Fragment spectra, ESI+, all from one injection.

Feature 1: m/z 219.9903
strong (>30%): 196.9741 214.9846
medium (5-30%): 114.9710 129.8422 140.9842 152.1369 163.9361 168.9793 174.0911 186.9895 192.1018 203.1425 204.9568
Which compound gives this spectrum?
Likely inorganic or metal-containing ion. Confidence 0.80. Eluted at 203 s.

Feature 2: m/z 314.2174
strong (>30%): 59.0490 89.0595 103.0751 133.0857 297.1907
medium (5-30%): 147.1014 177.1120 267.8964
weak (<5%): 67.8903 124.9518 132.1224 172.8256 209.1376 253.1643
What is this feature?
Likely hexaethylene glycol monomethyl ether, COCCOCCOCCOCCOCCOCCO (C13H28O7, [M+NH4]+). Confidence 0.78. Eluted at 204 s.
Possible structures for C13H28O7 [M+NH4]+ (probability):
- hexaethylene glycol monomethyl ether, COCCOCCOCCOCCOCCOCCO: 0.78
- something else: 0.22
Peak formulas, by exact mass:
- 59.0490 C3H7O+
- 89.0595 C4H9O2+
- 103.0751 C5H11O2+ (piece *CCOCCOC)
- 133.0857 C6H13O3+
- 147.1014 C7H15O3+ (piece *CCOCCOCCOC)
- 209.1376 C9H21O5+
- 253.1643 C11H25O6+ (loss of C2H7NO)
- 297.1907 C13H29O7+ (loss of NH3)

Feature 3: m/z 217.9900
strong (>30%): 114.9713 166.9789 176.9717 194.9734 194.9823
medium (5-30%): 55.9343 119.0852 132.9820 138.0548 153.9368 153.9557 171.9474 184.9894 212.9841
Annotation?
Likely inorganic or metal-containing ion. Confidence 0.80. Eluted at 203 s.

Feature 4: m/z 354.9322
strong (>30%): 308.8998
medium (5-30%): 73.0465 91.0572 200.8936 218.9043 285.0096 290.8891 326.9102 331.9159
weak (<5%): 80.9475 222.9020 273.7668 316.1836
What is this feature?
Likely inorganic or metal-containing ion. Confidence 0.80. Eluted at 199 s.

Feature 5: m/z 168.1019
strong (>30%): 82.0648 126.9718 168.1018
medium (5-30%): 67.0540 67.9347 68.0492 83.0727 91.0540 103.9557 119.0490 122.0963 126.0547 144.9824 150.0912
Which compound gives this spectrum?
Ion C9H14NO2+, likely [M+H]+ of C9H13NO2; structure open. Confidence 0.78. Eluted at 220 s.
Possible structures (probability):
- Ecgonidine, CN1C2CC=C(C(=O)O)C1CC2 as [M+H]+: 0.38
- Ecgonine, CN1C2CCC1C(C(=O)O)C(O)C2 as [M+H-H2O]+: 0.13
- something else: 0.49
Peak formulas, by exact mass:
- 67.0540 C5H7+
- 68.0492 C4H6N+
- 82.0648 C5H8N+ (loss of C4H6O2)
- 91.0540 C7H7+ (loss of C2H7NO2)
- 119.0490 C8H7O+ (loss of CH7NO)
- 122.0963 C8H12N+ (loss of CH2O2)
- 126.0547 C6H8NO2+ (loss of C3H6)
- 150.0912 C9H12NO+ (loss of H2O)
- 168.1018 C9H14NO2+ (precursor)

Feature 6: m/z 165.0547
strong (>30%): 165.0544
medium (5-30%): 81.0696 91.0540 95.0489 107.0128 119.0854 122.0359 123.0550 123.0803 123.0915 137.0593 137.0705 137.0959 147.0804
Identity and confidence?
Ion formula C9H9O3+; adduct and structure open. Confidence 0.92. Eluted at 193 s.
Peak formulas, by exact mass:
- 81.0696 C6H9+ (loss of C3O3)
- 91.0540 C7H7+ (loss of C2H2O3)
- 95.0489 C6H7O+ (loss of C3H2O2)
- 122.0359 C7H6O2+•
- 137.0593 C8H9O2+ (loss of CO)
- 165.0544 C9H9O3+ (precursor)

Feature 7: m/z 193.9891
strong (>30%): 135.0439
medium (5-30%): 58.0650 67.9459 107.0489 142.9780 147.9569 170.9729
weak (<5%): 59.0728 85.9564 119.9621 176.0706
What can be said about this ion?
Probably not a sample metabolite as such: calcium adduct ion, CaC4H9NO3Cl+. Confidence 0.58. Eluted at 189 s.

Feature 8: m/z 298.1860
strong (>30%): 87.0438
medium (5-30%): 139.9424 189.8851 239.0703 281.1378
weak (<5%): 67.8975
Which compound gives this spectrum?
Fragments with one fitting formula: 87.0438 C4H7O2+. Tentative formulas, best first: C12H28NO7+ (44% of fragment height). Eluted at 210 s.

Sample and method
Acquired on: Orbitrap Fusion Lumos
Run type: blank
Method: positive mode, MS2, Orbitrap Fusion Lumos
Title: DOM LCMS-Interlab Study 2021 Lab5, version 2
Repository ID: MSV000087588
